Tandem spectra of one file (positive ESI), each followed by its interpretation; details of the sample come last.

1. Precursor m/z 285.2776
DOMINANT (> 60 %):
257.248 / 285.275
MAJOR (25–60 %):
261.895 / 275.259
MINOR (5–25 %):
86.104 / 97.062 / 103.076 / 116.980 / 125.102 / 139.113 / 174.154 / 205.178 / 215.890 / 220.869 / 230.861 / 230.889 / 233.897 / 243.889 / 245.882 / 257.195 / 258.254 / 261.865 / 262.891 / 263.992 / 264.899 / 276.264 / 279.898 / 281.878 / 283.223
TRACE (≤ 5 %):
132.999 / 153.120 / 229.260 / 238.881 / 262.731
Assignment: Tentatively ethyl hexadecanoate, CCCCCCCCCCCCCCCC(=O)OCC or a related isomer (C18H36O2, [M+H]+). Much of the strong signal is not assigned to this ion. Observed at 732 s.

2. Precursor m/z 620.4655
DOMINANT (> 60 %):
257.210 [C15H29O3+]
MAJOR (25–60 %):
479.445 [C31H59O3+ (C2H8NO4P lost)] / 620.463
MINOR (5–25 %):
95.085 [C7H11+] / 123.116 [C9H15+] / 183.174 [C12H23O+] / 258.214 / 266.284 [C18H36N+] / 271.224 [C16H31O3+] / 279.268 [C19H35O+] / 339.162 / 350.240 / 364.263 [C18H39NO4P+] / 380.220 [C17H35NO6P+] / 480.445
TRACE (≤ 5 %):
81.068 / 121.101 / 135.115 / 137.133 / 201.183 / 226.214 / 272.236 / 299.260 / 307.256 / 337.143 / 337.178 / 364.213 / 365.267 / 381.220 / 438.303 / 481.463 / 602.465 / 617.387 / 617.464 / 618.386 / 618.458
Assignment: Tentatively the lipid PE O-28:1 (C33H66NO7P, [M+H]+). Estimated probability 0.54. Observed at 734 s.

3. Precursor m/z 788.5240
DOMINANT (> 60 %):
184.072 [C5H15NO4P+] / 647.502 [C43H67O4+ (C2H8NO4P lost)]
MAJOR (25–60 %):
786.598 / 788.525 [C45H75NO8P+ (precursor)]
MINOR (5–25 %):
91.054 [C7H7+] / 93.072 / 119.084 [C9H11+] / 133.101 [C10H13+] / 146.101 / 185.079 [C9H13O4+] / 263.234 [C18H31O+] / 283.253 / 283.997 [C10H7NO7P+] / 337.258 / 603.539 / 648.503 / 784.550 / 784.633 / 785.655
TRACE (≤ 5 %):
86.091 / 92.056 / 107.081 / 109.104 / 209.139 [C9H21O5+] / 331.284 [C19H39O4+] / 354.292 / 439.356 / 445.376 [C26H54O3P+] / 473.164 / 547.471 [C35H63O4+] / 568.531 / 605.458 [C40H61O4+ (C5H14NO4P lost)] / 610.469 / 647.406 [C37H60O7P+ (C8H15NO lost)] / 653.475 / 771.495 [C45H72O8P+ (NH3 lost)]
Assignment: Tentative composition C45H75NO8P+. Class: Glycerophospholipids. Estimated probability 0.80. Observed at 735 s.

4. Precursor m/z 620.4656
DOMINANT (> 60 %):
257.210 [C15H29O3+]
MAJOR (25–60 %):
364.259 [C18H39NO4P+] / 620.464 [C33H67NO7P+ (precursor)]
MINOR (5–25 %):
201.181 / 258.214 / 271.225 [C16H31O3+] / 279.266 [C19H35O+] / 311.294 [C20H39O2+] / 350.244 [C17H37NO4P+] / 380.218 [C17H35NO6P+] / 479.448 [C31H59O3+ (C2H8NO4P lost)] / 480.452
TRACE (≤ 5 %):
95.084 / 155.011 / 183.176 / 226.218 / 265.251 / 266.281 / 272.230 / 285.242 / 365.265
Assignment: Tentatively the lipid PE O-28:1 (C33H66NO7P, [M+H]+). Estimated probability 0.55. Observed at 735 s.

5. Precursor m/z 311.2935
DOMINANT (> 60 %):
265.249 / 311.292 [C20H39O2+ (precursor)]
MAJOR (25–60 %):
97.101 [C7H13+] / 247.240 [C18H31+ (C2H8O2 lost)]
MINOR (5–25 %):
81.068 [C6H9+] / 83.086 [C6H11+] / 93.066 / 98.104 / 107.084 [C8H11+] / 109.085 / 111.075 / 111.116 [C8H15+] / 121.100 [C9H13+ (C11H26O2 lost)] / 123.118 [C9H15+ (C11H24O2 lost)] / 125.094 [C8H13O+ (C12H26O lost)] / 127.142 / 133.101 [C10H13+ (C10H26O2 lost)] / 135.115 [C10H15+ (C10H24O2 lost)] / 143.141 / 149.133 [C11H17+ (C9H22O2 lost)] / 151.155 / 153.158 / 157.121 [C9H17O2+ (C11H22 lost)] / 167.145 / 167.177 / 171.117 / 177.162 / 181.158 [C12H21O+ (C8H18O lost)] / 183.136 [C11H19O2+ (C9H20 lost)] / 198.002 / 199.169 [C12H23O2+ (C8H16 lost)] / 205.202 / 223.201 / 254.155 / 255.225 / 283.262 [C18H35O2+ (C2H4 lost)]
Assignment: Composition C20H39O2+; not identified further. Class: Fatty Acyls. Estimated probability 0.96. Observed at 736 s.

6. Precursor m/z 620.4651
DOMINANT (> 60 %):
257.211 [C15H29O3+]
MAJOR (25–60 %):
311.294 [C20H39O2+] / 364.260 [C18H39NO4P+] / 620.466 [C33H67NO7P+ (precursor)]
MINOR (5–25 %):
183.174 [C12H23O+] / 247.241 [C18H31+] / 258.215 / 265.251 [C18H33O+] / 266.284 [C18H36N+] / 271.223 / 279.267 [C19H35O+] / 312.297 / 365.261 / 380.219 [C17H35NO6P+] / 479.444 [C31H59O3+ (C2H8NO4P lost)] / 480.451
TRACE (≤ 5 %):
95.084 [C7H11+] / 109.101 / 121.099 / 135.117 / 163.148 / 201.180 / 226.217 / 272.233 / 279.229 / 285.239 / 339.161 / 350.246 / 364.202 / 602.466 / 617.497
Assignment: Tentatively the lipid PE O-28:1 (C33H66NO7P, [M+H]+). Estimated probability 0.54. Observed at 737 s.

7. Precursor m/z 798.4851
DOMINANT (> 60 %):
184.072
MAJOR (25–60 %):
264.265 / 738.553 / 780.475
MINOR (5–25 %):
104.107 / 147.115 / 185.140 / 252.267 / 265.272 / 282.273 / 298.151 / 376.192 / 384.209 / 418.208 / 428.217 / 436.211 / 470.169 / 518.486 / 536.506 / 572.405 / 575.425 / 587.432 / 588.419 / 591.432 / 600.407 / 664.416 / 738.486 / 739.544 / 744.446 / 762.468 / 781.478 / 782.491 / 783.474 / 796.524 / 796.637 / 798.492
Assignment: Losses from the precursor: H2O to 780.475, 2 H2O to 762.468. Low-mass fragments fit 104.107 C5H14NO+. Observed at 739 s.

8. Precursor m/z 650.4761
DOMINANT (> 60 %):
509.453 [C32H61O4+ (C2H8NO4P lost)]
MAJOR (25–60 %):
510.455 / 650.472 [C34H69NO8P+ (precursor)]
MINOR (5–25 %):
88.085 / 113.094 / 135.118 / 162.027 / 165.019 [C8H5O4+] / 167.126 / 184.072 [C5H15NO4P+] / 187.150 / 189.007 / 190.998 / 265.257 / 279.231 [C18H31O2+] / 511.485 / 529.402 [C30H58O5P+ (C4H11NO3 lost)] / 549.488 / 606.208 / 635.536 / 646.750 / 647.412 / 647.445 / 647.484 / 647.525 / 647.943 / 648.481
TRACE (≤ 5 %):
81.071 [C6H9+] / 267.129 / 271.218 / 273.258 [C20H33+] / 300.257 / 368.262 / 387.176 / 484.267 / 643.419
Assignment: Tentative composition C34H69NO8P+. Class: Glycerophospholipids. Estimated probability 0.74. Observed at 741 s.

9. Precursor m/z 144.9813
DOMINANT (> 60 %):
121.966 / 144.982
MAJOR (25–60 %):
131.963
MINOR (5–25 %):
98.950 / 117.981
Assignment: Tentative composition C2H7ClO3P+. This scan alone may not settle the call. Much of the strong signal is not assigned to this ion. Observed at 742 s.

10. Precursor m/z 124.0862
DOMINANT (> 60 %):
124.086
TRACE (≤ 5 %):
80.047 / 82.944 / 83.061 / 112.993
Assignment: Tentative composition C6H10N3+. Observed at 743 s.

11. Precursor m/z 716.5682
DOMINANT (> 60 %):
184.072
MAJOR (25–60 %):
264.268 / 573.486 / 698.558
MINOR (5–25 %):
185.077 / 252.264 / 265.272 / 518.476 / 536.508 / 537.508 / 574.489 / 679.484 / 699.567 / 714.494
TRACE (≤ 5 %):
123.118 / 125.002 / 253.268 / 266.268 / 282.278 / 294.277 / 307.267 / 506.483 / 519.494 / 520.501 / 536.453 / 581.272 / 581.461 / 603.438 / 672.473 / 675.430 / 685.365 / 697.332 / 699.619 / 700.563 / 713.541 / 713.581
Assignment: Losses from the precursor: H2O to 698.558, C6H12O6 to 536.508. Observed at 743 s.

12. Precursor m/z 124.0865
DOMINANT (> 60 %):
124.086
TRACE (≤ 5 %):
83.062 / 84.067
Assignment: Tentative composition C6H10N3+. This scan alone may not settle the call. Estimated probability 0.87. Observed at 744 s.

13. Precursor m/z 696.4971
DOMINANT (> 60 %):
361.273 [C23H37O3+] / 696.496 [C39H71NO7P+ (precursor)]
MAJOR (25–60 %):
336.226 [C16H35NO4P+]
MINOR (5–25 %):
81.071 [C6H9+] / 91.051 / 107.086 [C8H11+] / 119.084 [C9H11+] / 123.081 [C8H11O+] / 133.102 [C10H13+] / 184.070 / 187.149 / 238.253 [C16H32N+] / 251.237 [C17H31O+] / 269.227 [C20H29+] / 337.228 / 362.274 / 484.280 [C25H43NO6P+] / 554.544 / 555.469 / 556.482 [C33H67NO3P+ (C6H4O4 lost)] / 557.500 / 693.423 / 693.518 / 694.451
TRACE (≤ 5 %):
97.068 / 122.104 / 171.114 / 203.177 [C15H23+] / 228.022 / 264.267 [C18H34N+] / 318.155 / 330.283 / 336.069 / 393.268 / 485.279 / 562.475
Assignment: Tentative composition C39H71NO7P+. Class: Glycerophospholipids. Estimated probability 0.87. Observed at 745 s.

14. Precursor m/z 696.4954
DOMINANT (> 60 %):
361.274 [C23H37O3+] / 696.492 [C39H71NO7P+ (precursor)]
MAJOR (25–60 %):
336.228 [C16H35NO4P+] / 362.277 / 555.474 [C37H63O3+ (C2H8NO4P lost)] / 694.442
MINOR (5–25 %):
81.070 [C6H9+] / 95.085 [C7H11+] / 107.085 [C8H11+] / 125.094 [C8H13O+] / 133.100 [C10H13+] / 185.128 / 187.005 / 194.099 / 203.176 / 251.246 / 265.269 / 283.182 / 330.277 [C22H36NO+] / 337.228 / 342.318 / 358.286 / 360.290 [C23H38NO2+] / 410.272 / 484.236 / 484.278 [C25H43NO6P+] / 485.279 / 552.523 / 556.481 [C33H67NO3P+ (C6H4O4 lost)] / 557.444 / 641.405 / 661.442 / 693.401 / 693.453 / 693.529 / 693.561
Assignment: C39H71NO7P+; most likely C39H70NO7P as [M+H]+. No structure assigned. Class: Glycerophospholipids. Estimated probability 0.96. Observed at 747 s.

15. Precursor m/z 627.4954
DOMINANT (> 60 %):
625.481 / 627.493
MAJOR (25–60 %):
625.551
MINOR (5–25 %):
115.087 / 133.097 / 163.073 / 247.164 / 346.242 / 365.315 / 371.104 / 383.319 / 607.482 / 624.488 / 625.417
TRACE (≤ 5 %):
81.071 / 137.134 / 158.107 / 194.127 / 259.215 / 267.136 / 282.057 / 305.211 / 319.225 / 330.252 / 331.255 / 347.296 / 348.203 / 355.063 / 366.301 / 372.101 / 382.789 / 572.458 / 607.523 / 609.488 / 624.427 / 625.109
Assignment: Tentative composition C40H67O5+. This scan alone may not settle the call. Observed at 747 s.

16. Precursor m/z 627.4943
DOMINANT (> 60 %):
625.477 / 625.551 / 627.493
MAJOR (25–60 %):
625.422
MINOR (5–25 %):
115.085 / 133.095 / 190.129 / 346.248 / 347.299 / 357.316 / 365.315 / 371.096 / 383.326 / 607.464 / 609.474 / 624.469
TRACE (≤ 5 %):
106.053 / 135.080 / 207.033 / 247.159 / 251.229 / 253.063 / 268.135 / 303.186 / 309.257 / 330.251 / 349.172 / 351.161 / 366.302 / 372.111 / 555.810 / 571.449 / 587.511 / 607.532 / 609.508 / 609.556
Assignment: Tentative composition C40H67O5+. This scan alone may not settle the call. Observed at 749 s.

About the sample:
Source: Mus musculus
MS platform: maXis
Study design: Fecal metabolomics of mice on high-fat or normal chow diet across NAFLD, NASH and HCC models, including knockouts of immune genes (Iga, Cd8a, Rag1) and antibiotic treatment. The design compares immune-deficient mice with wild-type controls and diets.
Run details: extract: ethanol-water (9:1); treatment: high-fat diet; antibiotics: none; genotype: wild type; strain: C57Bl/6; method: reverse phase C18, ESI positive, maXis Impact HD; time: 6 months; health: NASH, obesity; material: feces
Study: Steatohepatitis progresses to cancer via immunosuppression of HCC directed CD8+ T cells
